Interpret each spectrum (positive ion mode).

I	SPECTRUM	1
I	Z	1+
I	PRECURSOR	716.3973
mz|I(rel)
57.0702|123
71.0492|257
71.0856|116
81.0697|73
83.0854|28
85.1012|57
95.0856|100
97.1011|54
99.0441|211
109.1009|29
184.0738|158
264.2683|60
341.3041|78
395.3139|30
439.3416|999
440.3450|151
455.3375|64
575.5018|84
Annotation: Tentatively the lipid PI 23:1;O (C32H59O14P, [M+NH4]+). Another ion of the same compound would help confirm this. (p = 0.66). It comes off at 433 s.
Annotated peaks: 57.0702 C4H9+; 71.0492 C4H7O+; 71.0856 C5H11+; 81.0697 C6H9+; 85.1012 C6H13+; 95.0856 C7H11+; 97.1011 C7H13+; 99.0441 C5H7O2+; 184.0738 C5H15NO4P+; 264.2683 C18H34N+; 341.3041 C21H41O3+; 439.3416 C26H47O5+; 455.3375 C26H47O6+

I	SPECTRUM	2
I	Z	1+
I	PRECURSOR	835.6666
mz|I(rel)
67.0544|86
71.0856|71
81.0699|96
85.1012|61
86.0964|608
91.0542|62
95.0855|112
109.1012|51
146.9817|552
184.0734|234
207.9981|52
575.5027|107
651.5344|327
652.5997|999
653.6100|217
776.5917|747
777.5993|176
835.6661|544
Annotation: Likely the lipid SM 42:2;O2 (C47H93N2O6P, [M+Na]+). (p = 0.87). It comes off at 469 s.
Annotated peaks: 67.0544 C5H7+; 71.0856 C5H11+; 81.0699 C6H9+; 85.1012 C6H13+; 86.0964 C5H12N+; 91.0542 C7H7+; 95.0855 C7H11+; 109.1012 C8H13+; 146.9817 C2H5NaO4P+; 207.9981 C3H8NNaO6P+; 652.5997 C42H79NNaO2+; 776.5917 C44H84NNaO6P+ loss of C3H9N; 835.6661 C47H93N2NaO6P+ precursor

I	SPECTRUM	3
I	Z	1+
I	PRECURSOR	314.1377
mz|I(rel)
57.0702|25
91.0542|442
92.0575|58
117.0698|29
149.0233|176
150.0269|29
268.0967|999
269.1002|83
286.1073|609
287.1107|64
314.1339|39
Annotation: Likely Coumarin 314, CCOC(=O)c1cc2cc3c4c(c2oc1=O)CCCN4CCC3 or a close isomer (C18H19NO4, [M+H]+). (p = 0.86). It comes off at 473 s.
Chance of each structure for C18H19NO4 [M+H]+: Coumarin 314, CCOC(=O)c1cc2cc3c4c(c2oc1=O)CCCN4CCC3, p=0.44; not listed, p=0.56
Annotated peaks: 91.0542 C7H7+; 149.0233 C8H5O3+; 268.0967 C16H14NO3+ loss of C2H6O; 286.1073 C16H16NO4+ loss of C2H4

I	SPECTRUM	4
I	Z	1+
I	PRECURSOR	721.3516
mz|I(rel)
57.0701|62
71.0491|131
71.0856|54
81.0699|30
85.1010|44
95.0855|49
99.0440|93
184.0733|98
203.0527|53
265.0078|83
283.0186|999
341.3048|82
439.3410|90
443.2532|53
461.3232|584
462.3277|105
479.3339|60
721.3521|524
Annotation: Tentatively the lipid PI 23:1;O (C32H59O14P, [M+Na]+). (p = 0.70). It comes off at 430 s.
Annotated peaks: 57.0701 C4H9+; 71.0491 C4H7O+; 71.0856 C5H11+; 85.1010 C6H13+; 95.0855 C7H11+; 99.0440 C5H7O2+; 203.0527 C6H12NaO6+; 265.0078 C6H11NaO8P+; 283.0186 C6H13NaO9P+; 341.3048 C21H41O3+; 439.3410 C26H47O5+; 443.2532 C21H41NaO6P+; 461.3232 C26H46NaO5+; 479.3339 C26H48NaO6+; 721.3521 C32H59NaO14P+ precursor

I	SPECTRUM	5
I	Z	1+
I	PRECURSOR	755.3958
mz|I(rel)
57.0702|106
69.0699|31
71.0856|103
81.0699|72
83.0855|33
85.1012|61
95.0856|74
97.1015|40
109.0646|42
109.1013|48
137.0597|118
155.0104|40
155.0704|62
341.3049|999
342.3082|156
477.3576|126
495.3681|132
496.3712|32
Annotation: Small ions: 155.0704 C8H11O3+, 137.0597 C8H9O2+, 95.0856 C7H11+, 85.1012 C6H13+, 81.0699 C6H9+, 71.0856 C5H11+, 57.0702 C4H9+. No confident formula. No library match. It comes off at 424 s.

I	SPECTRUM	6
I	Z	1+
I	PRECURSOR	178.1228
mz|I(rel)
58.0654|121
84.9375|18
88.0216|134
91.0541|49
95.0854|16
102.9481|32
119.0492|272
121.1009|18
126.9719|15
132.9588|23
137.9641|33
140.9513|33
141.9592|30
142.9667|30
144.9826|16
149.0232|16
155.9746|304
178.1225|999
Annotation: Composition C11H16NO+; not identified further. It comes off at 469 s.

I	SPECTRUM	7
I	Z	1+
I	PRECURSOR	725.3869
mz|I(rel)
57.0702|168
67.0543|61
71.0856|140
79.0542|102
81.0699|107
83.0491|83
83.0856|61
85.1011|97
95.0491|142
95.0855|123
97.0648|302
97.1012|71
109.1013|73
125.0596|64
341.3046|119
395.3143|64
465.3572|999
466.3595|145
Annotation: Best ion formula, uncertain: C34H62O14P+. Another ion of the same compound would help confirm this. (p = 0.77). It comes off at 441 s.
Annotated peaks: 57.0702 C4H9+; 67.0543 C5H7+; 71.0856 C5H11+; 79.0542 C6H7+; 81.0699 C6H9+; 83.0491 C5H7O+; 83.0856 C6H11+; 85.1011 C6H13+; 95.0491 C6H7O+; 95.0855 C7H11+; 97.0648 C6H9O+; 97.1012 C7H13+; 109.1013 C8H13+; 125.0596 C7H9O2+; 341.3046 C21H41O3+; 395.3143 C24H43O4+; 465.3572 C28H49O5+

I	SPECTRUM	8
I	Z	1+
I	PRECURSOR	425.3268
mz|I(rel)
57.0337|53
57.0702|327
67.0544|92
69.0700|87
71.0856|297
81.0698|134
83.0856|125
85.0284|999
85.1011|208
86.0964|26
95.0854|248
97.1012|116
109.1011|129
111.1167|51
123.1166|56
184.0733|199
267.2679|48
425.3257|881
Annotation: Best ion formula, uncertain: C25H45O5+. (p = 0.64). It comes off at 428 s.
Annotated peaks: 57.0337 C3H5O+; 57.0702 C4H9+; 67.0544 C5H7+; 69.0700 C5H9+; 71.0856 C5H11+; 81.0698 C6H9+; 83.0856 C6H11+; 85.0284 C4H5O2+; 85.1011 C6H13+; 95.0854 C7H11+; 97.1012 C7H13+; 109.1011 C8H13+; 111.1167 C8H15+; 123.1166 C9H15+; 184.0733 C9H12O4+•; 267.2679 C18H35O+; 425.3257 C25H45O5+ precursor

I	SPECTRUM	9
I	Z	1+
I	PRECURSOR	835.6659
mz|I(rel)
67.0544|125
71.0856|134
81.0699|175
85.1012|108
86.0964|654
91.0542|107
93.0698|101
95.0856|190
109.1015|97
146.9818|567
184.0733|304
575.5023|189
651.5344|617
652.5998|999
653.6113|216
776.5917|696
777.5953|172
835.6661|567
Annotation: Likely the lipid SM 42:2;O2 (C47H93N2O6P, [M+Na]+). (p = 0.89). It comes off at 425 s.
Annotated peaks: 67.0544 C5H7+; 71.0856 C5H11+; 81.0699 C6H9+; 85.1012 C6H13+; 86.0964 C5H12N+; 91.0542 C7H7+; 93.0698 C7H9+; 95.0856 C7H11+; 109.1015 C8H13+; 146.9818 C2H5NaO4P+; 652.5998 C42H79NNaO2+; 776.5917 C44H84NNaO6P+ loss of C3H9N; 835.6661 C47H93N2NaO6P+ precursor

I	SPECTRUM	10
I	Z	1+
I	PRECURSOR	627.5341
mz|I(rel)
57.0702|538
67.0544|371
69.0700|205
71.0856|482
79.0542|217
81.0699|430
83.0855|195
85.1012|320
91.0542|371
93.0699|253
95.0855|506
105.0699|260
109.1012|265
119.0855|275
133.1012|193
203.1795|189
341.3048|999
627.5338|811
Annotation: Best ion formula, uncertain: C41H71O4+. (p = 0.51). It comes off at 425 s.
Annotated peaks: 57.0702 C4H9+; 67.0544 C5H7+; 69.0700 C5H9+; 71.0856 C5H11+; 79.0542 C6H7+; 81.0699 C6H9+; 83.0855 C6H11+; 85.1012 C6H13+; 91.0542 C7H7+; 93.0699 C7H9+; 95.0855 C7H11+; 105.0699 C8H9+; 109.1012 C8H13+; 119.0855 C9H11+; 133.1012 C10H13+; 203.1795 C15H23+; 341.3048 C21H41O3+; 627.5338 C41H71O4+ precursor

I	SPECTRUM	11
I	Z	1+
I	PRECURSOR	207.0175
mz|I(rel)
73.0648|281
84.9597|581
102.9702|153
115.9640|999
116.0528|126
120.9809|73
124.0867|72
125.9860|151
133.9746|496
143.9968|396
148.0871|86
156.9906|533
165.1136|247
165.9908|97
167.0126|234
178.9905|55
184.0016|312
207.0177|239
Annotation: No confident formula. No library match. It comes off at 460 s.

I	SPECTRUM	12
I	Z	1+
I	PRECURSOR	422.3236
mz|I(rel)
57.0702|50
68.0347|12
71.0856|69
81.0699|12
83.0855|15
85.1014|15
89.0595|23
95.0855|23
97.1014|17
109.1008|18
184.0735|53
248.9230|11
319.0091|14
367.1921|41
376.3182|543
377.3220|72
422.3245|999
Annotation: Precursor loses CH2O2 to 376.3182. Small ions: 71.0856 C5H11+, 57.0702 C4H9+. Tentative formulas, best first: C23H45NNaO4+ (75% of fragment height). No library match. It comes off at 433 s.

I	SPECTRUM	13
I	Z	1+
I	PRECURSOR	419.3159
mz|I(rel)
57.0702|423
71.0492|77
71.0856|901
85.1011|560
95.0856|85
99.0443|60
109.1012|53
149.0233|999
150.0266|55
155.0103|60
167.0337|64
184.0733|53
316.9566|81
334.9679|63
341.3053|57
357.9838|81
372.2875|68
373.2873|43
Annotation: C26H43O4+; most likely C26H42O4 as [M+H]+. No structure assigned. (p = 0.95). It comes off at 429 s.
Chance of each structure for C26H42O4 [M+H]+: Diisononyl phthalate, CC(C)CCCCCCOC(=O)c1ccccc1C(=O)OCCCCCCC(C)C, p=0.30; Bis(3,5,5-trimethylhexyl) phthalate, CC(CCOC(=O)c1ccccc1C(=O)OCCC(C)CC(C)(C)C)CC(C)(C)C, p=0.05; bis(2,4-dimethylheptyl) benzene-1,2-dicarboxylate, CCCC(C)CC(C)COC(=O)c1ccccc1C(=O)OCC(C)CC(C)CCC, p=0.03; not listed, p=0.62
Annotated peaks: 57.0702 C4H9+; 71.0492 C4H7O+; 71.0856 C5H11+; 85.1011 C6H13+; 95.0856 C7H11+; 99.0443 C5H7O2+; 109.1012 C8H13+; 149.0233 C8H5O3+; 167.0337 C8H7O4+

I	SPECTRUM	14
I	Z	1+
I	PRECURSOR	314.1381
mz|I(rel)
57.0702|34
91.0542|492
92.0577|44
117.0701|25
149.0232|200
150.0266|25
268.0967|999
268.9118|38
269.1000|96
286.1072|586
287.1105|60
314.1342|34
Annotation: Likely Coumarin 314, CCOC(=O)c1cc2cc3c4c(c2oc1=O)CCCN4CCC3 or a close isomer (C18H19NO4, [M+H]+). Likely class: Coumarins and derivatives. (p = 0.86). It comes off at 446 s.
Chance of each structure for C18H19NO4 [M+H]+: Coumarin 314, CCOC(=O)c1cc2cc3c4c(c2oc1=O)CCCN4CCC3, p=0.44; not listed, p=0.56
Annotated peaks: 91.0542 C7H7+; 149.0232 C8H5O3+; 268.0967 C16H14NO3+ loss of C2H6O; 286.1072 C16H16NO4+ loss of C2H4

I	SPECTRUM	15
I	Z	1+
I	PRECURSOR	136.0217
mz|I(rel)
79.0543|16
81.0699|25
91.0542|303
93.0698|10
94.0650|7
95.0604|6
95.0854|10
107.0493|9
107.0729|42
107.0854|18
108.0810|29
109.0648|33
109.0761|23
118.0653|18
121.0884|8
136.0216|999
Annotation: Best ion formula, uncertain: C7H6NS+. The call may need more than this one scan. It comes off at 434 s.

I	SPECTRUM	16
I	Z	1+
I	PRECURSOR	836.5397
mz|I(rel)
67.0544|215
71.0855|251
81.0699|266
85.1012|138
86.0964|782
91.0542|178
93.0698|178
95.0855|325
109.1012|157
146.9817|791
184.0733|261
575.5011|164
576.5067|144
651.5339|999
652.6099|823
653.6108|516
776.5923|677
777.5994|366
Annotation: Small ions: 109.1012 C8H13+, 95.0855 C7H11+, 93.0698 C7H9+, 91.0542 C7H7+, 86.0964 C5H12N+, 85.1012 C6H13+, 81.0699 C6H9+, 71.0855 C5H11+, 67.0544 C5H7+. Possible markers: 91.0542 (benzyl or tropylium). No confident formula. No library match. It comes off at 429 s.

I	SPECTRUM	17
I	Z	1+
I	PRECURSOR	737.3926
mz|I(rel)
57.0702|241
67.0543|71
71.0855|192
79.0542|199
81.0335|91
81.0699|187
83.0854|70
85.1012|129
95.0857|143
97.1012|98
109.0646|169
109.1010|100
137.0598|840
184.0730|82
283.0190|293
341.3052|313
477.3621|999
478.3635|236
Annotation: Small ions: 137.0598 C8H9O2+, 109.1010 C8H13+, 109.0646 C7H9O+, 97.1012 C7H13+, 95.0857 C7H11+, 85.1012 C6H13+, 83.0854 C6H11+, 81.0699 C6H9+, 81.0335 C5H5O+, 79.0542 C6H7+, 71.0855 C5H11+, 67.0543 C5H7+, 57.0702 C4H9+. No confident formula. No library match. It comes off at 423 s.

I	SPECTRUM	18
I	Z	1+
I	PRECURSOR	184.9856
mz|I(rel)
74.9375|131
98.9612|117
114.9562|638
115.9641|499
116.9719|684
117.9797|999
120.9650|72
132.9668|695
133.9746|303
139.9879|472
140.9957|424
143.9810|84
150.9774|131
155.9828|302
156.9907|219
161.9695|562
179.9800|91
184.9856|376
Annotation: Likely inorganic or metal-containing ion. (p = 0.80). It comes off at 449 s.

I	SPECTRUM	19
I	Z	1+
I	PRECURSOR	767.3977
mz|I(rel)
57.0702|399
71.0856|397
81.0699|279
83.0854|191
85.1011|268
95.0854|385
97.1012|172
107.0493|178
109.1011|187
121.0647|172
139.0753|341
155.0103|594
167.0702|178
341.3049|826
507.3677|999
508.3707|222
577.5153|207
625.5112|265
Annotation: Small ions: 167.0702 C9H11O3+, 139.0753 C8H11O2+, 121.0647 C8H9O+, 109.1011 C8H13+, 107.0493 C7H7O+, 97.1012 C7H13+, 95.0854 C7H11+, 85.1011 C6H13+, 83.0854 C6H11+, 81.0699 C6H9+, 71.0856 C5H11+, 57.0702 C4H9+. No confident formula. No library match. It comes off at 444 s.

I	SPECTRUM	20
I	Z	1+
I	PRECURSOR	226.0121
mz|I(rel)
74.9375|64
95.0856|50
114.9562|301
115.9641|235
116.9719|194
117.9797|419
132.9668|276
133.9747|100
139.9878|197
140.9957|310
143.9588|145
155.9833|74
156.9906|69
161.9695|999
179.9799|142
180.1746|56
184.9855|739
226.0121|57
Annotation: Likely inorganic or metal-containing ion. (p = 0.80). It comes off at 453 s.

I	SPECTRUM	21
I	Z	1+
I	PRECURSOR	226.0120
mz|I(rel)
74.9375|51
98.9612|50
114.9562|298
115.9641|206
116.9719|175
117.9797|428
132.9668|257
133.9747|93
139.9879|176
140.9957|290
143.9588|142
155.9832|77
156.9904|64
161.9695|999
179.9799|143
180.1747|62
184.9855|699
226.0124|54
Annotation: Likely inorganic or metal-containing ion. (p = 0.80). It comes off at 429 s.

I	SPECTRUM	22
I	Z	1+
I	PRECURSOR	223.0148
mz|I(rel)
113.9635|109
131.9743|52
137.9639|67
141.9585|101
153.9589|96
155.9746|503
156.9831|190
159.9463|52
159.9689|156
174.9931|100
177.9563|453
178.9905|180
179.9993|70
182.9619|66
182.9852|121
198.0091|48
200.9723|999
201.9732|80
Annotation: Likely inorganic or metal-containing ion. (p = 0.80). It comes off at 426 s.

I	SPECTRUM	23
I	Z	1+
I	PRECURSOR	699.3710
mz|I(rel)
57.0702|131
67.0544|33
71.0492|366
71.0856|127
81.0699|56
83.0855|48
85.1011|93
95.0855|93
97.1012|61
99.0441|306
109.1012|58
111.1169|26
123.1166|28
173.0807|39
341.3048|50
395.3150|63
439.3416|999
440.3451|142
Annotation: Tentatively the lipid PI 23:1;O (C32H59O14P, [M+H]+). (p = 0.64). It comes off at 435 s.
Annotated peaks: 57.0702 C4H9+; 71.0492 C4H7O+; 71.0856 C5H11+; 81.0699 C6H9+; 83.0855 C6H11+; 85.1011 C6H13+; 95.0855 C7H11+; 97.1012 C7H13+; 99.0441 C5H7O2+; 109.1012 C8H13+; 341.3048 C21H41O3+; 395.3150 C24H43O4+; 439.3416 C26H47O5+

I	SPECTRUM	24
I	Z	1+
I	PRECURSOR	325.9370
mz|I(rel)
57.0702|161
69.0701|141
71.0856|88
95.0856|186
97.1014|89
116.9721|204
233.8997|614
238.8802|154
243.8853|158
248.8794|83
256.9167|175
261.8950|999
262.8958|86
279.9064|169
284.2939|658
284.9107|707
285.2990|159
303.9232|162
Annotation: Likely inorganic or metal-containing ion. (p = 0.80). It comes off at 435 s.

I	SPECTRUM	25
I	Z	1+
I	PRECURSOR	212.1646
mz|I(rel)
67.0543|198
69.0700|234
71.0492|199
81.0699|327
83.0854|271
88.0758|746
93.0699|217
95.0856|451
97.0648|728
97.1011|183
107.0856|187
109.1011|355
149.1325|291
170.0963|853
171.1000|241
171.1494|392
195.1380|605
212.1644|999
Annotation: Best ion formula, uncertain: C12H22NO2+. (p = 0.81). It comes off at 484 s.
Annotated peaks: 67.0543 C5H7+; 69.0700 C5H9+; 71.0492 C4H7O+; 81.0699 C6H9+; 83.0854 C6H11+; 93.0699 C7H9+; 95.0856 C7H11+; 97.0648 C6H9O+; 97.1011 C7H13+; 107.0856 C8H11+; 109.1011 C8H13+; 149.1325 C11H17+ loss of CH5NO2; 195.1380 C12H19O2+ loss of NH3; 212.1644 C12H22NO2+ precursor

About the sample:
MS platform: Q Exactive
Run type: standard
Method: C18 positive ESI Q Exactive Plus
Dataset: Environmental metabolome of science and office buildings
Keywords: built environment
